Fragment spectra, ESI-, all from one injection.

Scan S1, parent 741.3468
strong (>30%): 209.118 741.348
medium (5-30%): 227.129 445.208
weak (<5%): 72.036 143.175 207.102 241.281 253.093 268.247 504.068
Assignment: Tentative formulas, best first: C40H53O13- 0.64. The first would be C40H54O13 as [M-H]-. Under C40H53O13-: peaks explained: 445.208 C21H33O10-, 227.129 C12H19O4-, 209.118 C12H17O3-. CE 27.5.

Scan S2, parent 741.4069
strong (>30%): 59.014 [C2H3O2-] 409.312 [C28H41O2-] 427.322 [C28H43O3-] 457.333 [C29H45O4-] 519.332 [C30H47O7-]
medium (5-30%): 60.993 [CHO3-] 71.014 [C3H3O2-] 89.024 [C3H5O3-] 101.024 [C4H5O3-] 113.024 [C5H5O3-] 119.035 [C4H7O4-] 179.056 [C6H11O6-] 191.056 [C7H11O6-] 397.312 [C27H41O2-] 453.300 [C29H41O4-] 471.311 [C29H43O5-] 489.324 501.319
Assignment: Ion C38H61O14-, likely [M+CH3COO]- of C36H58O12; structure open. Estimated probability 0.85. CE 27.5.

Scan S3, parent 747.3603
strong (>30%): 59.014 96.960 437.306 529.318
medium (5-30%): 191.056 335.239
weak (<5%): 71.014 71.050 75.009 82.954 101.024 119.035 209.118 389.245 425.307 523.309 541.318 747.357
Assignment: Fragments with one fitting formula: 59.014 C2H3O2-. Tentative formulas, best first: C41H55N4O5S2- 0.47. CE 27.5.

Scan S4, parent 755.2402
strong (>30%): 125.024 [C6H5O3-] 151.003 183.030 [C8H7O5-] 191.056 [C7H11O6-] 193.014 [C9H5O5-] 319.046 [C15H11O8-]
medium (5-30%): 85.029 [C4H5O2-] 93.034 [C6H5O-] 107.014 109.029 [C6H5O2-] 137.024 [C7H5O3-] 148.016 149.024 [C8H5O3-] 153.019 [C7H5O4-] 165.019 [C8H5O4-] 169.014 [C7H5O5-] 209.009 [C9H5O6-] 301.035 [C15H9O7-]
Assignment: Ion formula probably C34H43O19-. Estimated probability 0.59. CE 27.5.

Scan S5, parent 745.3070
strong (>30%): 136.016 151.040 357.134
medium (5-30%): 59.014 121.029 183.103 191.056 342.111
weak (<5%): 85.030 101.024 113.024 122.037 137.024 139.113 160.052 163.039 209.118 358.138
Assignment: Tentative formulas, best first: C38H49O15- 0.77. The first would be C38H50O15 as [M-H]-. Under C38H49O15-: main product ions: 357.134 C20H21O6-, 191.056 C7H11O6-, 183.103 C10H15O3-, 151.040 C8H7O3-, 121.029 C7H5O2-, 59.014 C2H3O2-. CE 27.5.

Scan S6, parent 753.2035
strong (>30%): 285.040 [C15H9O6-]
medium (5-30%): 93.034 [C6H5O-] 133.029 [C8H5O2-] 135.045 [C8H7O2-] 151.004 191.056 [C7H11O6-] 449.145 [C22H25O10-] 467.155 [C22H27O11-]
weak (<5%): 67.019 85.029 87.009 107.014 149.024 173.046 [C7H9O5-] 175.040 179.035 199.040 286.044
Assignment: Ion formula probably C37H37O17-. Estimated probability 0.69. CE 27.5.

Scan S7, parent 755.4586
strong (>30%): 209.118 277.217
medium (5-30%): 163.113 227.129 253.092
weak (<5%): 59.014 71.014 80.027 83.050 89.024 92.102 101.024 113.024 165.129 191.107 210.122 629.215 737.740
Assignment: Fragments with one fitting formula: 163.113 C11H15O-. Tentative formulas, best first: C40H67O13- 0.43. CE 27.5.

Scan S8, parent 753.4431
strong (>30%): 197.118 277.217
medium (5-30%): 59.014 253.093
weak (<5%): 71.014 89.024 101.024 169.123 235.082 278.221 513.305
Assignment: Fragments with one fitting formula: 59.014 C2H3O2-. Tentative formulas, best first: C40H65O13- 0.43. CE 27.5.

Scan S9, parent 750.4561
strong (>30%): 209.118 [C12H17O3-] 255.233 [C16H31O2-] 690.436 [C35H65NO10P- loss of C2H4O2]
medium (5-30%): 78.959 [O3P-] 83.050 [C5H7O-] 163.113 [C11H15O-] 227.128 [C12H19O4-]
weak (<5%): 80.965 84.022 135.082 152.995 165.128 224.069 [C7H15NO5P-] 241.145 288.094 514.958 728.591
Assignment: Tentatively the lipid PC 28:2;O2 (C36H68NO10P, [M+HCOO]-). Estimated probability 0.69. CE 27.5.

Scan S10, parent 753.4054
strong (>30%): 191.056 [C7H11O6-] 197.118 [C11H17O3-] 753.409 [C39H61O14- precursor]
medium (5-30%): 59.014 [C2H3O2-] 69.035 [C4H5O-] 71.014 [C3H3O2-] 92.102 101.025 [C4H5O3-] 179.108 [C11H15O2-] 195.139 [C12H19O2-] 293.213 [C18H29O3-]
weak (<5%): 87.009 [C3H3O3-] 91.076 [C4H11O2-] 123.081 [C8H11O-] 184.166 487.339 531.259 [C29H39O9-] 686.974
Assignment: Ion C39H61O14-, likely [M-H]- of C39H62O14; structure open. Estimated probability 0.71. CE 27.5.

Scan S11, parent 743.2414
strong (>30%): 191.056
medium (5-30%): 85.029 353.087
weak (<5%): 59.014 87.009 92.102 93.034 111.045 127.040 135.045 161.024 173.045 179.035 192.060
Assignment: Fragments with one fitting formula: 85.029 C4H5O2-. Tentative formulas, best first: C33H43O19- 0.49. CE 27.5.

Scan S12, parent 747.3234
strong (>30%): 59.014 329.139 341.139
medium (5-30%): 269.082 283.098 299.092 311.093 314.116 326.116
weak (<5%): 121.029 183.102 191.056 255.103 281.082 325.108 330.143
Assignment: Fragments with one fitting formula: 59.014 C2H3O2-. Tentative formulas, best first: C38H51O15- 0.47. CE 27.5.

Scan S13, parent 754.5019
strong (>30%): 279.233 [C18H31O2-] 295.228 [C18H31O3-] 754.503 [C41H73NO9P- precursor]
medium (5-30%): 78.959 [O3P-] 152.995 [C3H6O5P-] 195.139 [C12H19O2-] 277.216 [C18H29O2-] 280.237
weak (<5%): 80.925 124.081 132.850 154.862 186.954 256.074
Assignment: Probably PE 36:4;O, C41H74NO9P, as [M-H]-. Estimated probability 0.85. CE 27.5.

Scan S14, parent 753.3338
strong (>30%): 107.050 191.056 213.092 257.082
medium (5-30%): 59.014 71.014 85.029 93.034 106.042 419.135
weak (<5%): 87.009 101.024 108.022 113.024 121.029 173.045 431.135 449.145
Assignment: Tentative formulas, best first: C37H53O16- 0.51. The first would be C37H54O16 as [M-H]-. Under C37H53O16-: main product ions: 419.135 C21H23O9-, 257.082 C15H13O4-, 213.092 C14H13O2-, 191.056 C7H11O6-, 121.029 C7H5O2-, 107.050 C7H7O-, 93.034 C6H5O-, 85.029 C4H5O2-, 71.014 C3H3O2-, 59.014 C2H3O2-. CE 27.5.

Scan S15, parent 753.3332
strong (>30%): 191.056 [C7H11O6-]
medium (5-30%): 85.029 [C4H5O2-] 93.034 [C6H5O-] 285.040 [C15H9O6-] 561.271 [C30H41O10-] 753.337 [C37H53O16- precursor]
weak (<5%): 59.014 71.014 87.009 111.045 127.040 133.029 [C8H5O2-] 135.045 [C8H7O2-] 151.004 173.045 179.035 213.056 381.207
Assignment: Ion formula probably C37H53O16-. Estimated probability 0.81. CE 27.5.

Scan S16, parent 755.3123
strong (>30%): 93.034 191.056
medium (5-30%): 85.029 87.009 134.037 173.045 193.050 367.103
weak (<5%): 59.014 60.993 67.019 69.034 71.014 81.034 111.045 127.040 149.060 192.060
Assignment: Tentative formulas, best first: C36H51O17- 0.87. The first would be C36H52O17 as [M-H]-. Under C36H51O17-: peaks explained: 367.103 C17H19O9-, 193.050 C10H9O4-, 191.056 C7H11O6-, 173.045 C7H9O5-, 111.045 C6H7O2-, 93.034 C6H5O-, 87.009 C3H3O3-, 85.029 C4H5O2-, 67.019 C4H3O-. CE 27.5.

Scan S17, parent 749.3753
strong (>30%): 59.014 [C2H3O2-] 483.312 [C30H43O5-] 543.333 [C32H47O7-]
medium (5-30%): 61.988 71.014 [C3H3O2-] 73.030 [C3H5O2-] 89.024 [C3H5O3-] 101.024 [C4H5O3-] 119.035 [C4H7O4-] 191.056 [C7H11O6-] 427.320 [C28H43O3-] 439.322 [C29H43O3-] 465.298 481.333 [C31H45O4-] 525.321 [C32H45O6-] 531.331 [C31H47O7-] 749.377 [C39H57O14- precursor]
weak (<5%): 499.343 [C31H47O5-]
Assignment: Ion formula probably C39H57O14-. Estimated probability 0.50. CE 27.5.

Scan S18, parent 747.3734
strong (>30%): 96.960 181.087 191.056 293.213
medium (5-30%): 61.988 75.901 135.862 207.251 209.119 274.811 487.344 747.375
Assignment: Tentative formulas, best first: C35H59N2O13S- 0.17. CE 27.5.

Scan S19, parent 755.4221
strong (>30%): 183.139 [C11H19O2-] 197.118 [C11H17O3-] 755.422 [C39H63O14- precursor]
medium (5-30%): 59.014 [C2H3O2-] 111.082 [C7H11O-] 165.128 [C11H17O-] 191.056 [C7H11O6-] 291.197 [C18H27O3-] 309.206 [C18H29O4-]
weak (<5%): 71.014 85.029 92.108 101.025 113.025 161.045 169.124 211.135 [C12H19O3-] 227.128
Assignment: Ion formula probably C39H63O14-. Estimated probability 0.66. CE 27.5.

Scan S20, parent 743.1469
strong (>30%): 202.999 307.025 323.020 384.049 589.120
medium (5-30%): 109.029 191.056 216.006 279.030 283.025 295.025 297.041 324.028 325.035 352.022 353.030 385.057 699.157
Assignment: Mass differences fit CO2 to 699.157. Tentative formulas, best first: C34H31O19- 0.56. The first would be C34H32O19 as [M-H]-. Under C34H31O19-: assigned ions: 699.157 C33H31O17-, 589.120 C27H25O15-, 385.057 C19H13O9-, 325.035 C17H9O7-, 297.041 C16H9O6-, 191.056 C7H11O6-, 109.029 C6H5O2-. CE 27.5.

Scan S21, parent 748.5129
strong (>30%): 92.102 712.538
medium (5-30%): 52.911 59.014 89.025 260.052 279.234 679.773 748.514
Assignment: Mass differences fit HCl to 712.538. Fragments with one fitting formula: 89.025 C3H5O3-, 59.014 C2H3O2-. CE 27.5.

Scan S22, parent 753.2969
strong (>30%): 93.034 [C6H5O-] 191.056 [C7H11O6-] 367.103 [C17H19O9-]
medium (5-30%): 85.029 [C4H5O2-] 87.009 [C3H3O3-] 111.045 [C6H7O2-] 134.037 [C8H6O2-•] 173.045 [C7H9O5-] 193.050 [C10H9O4-]
weak (<5%): 59.014 60.993 67.019 [C4H3O-] 69.034 71.014 81.034 117.034 127.040 129.019
Assignment: Ion formula probably C36H49O17-. Estimated probability 0.57. CE 27.5.

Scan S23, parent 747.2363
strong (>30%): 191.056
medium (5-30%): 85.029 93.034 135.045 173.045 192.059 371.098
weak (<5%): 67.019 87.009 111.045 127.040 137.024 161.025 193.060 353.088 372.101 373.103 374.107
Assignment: Fragments with one fitting formula: 173.045 C7H9O5-, 93.034 C6H5O-, 85.029 C4H5O2-. CE 27.5.

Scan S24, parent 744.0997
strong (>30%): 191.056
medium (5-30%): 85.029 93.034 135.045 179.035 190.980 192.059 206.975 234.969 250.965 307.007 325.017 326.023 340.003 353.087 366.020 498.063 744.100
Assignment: Fragments with one fitting formula: 93.034 C6H5O-, 85.029 C4H5O2-. CE 27.5.

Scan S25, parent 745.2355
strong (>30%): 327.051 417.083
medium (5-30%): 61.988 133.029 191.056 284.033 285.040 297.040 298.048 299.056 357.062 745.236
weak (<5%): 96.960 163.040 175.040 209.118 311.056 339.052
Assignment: Tentative formulas, best first: C37H37N4O13- 0.10. CE 27.5.

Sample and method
Species named by the depositors: Nerium oleander
MS platform: Q Exactive
Title: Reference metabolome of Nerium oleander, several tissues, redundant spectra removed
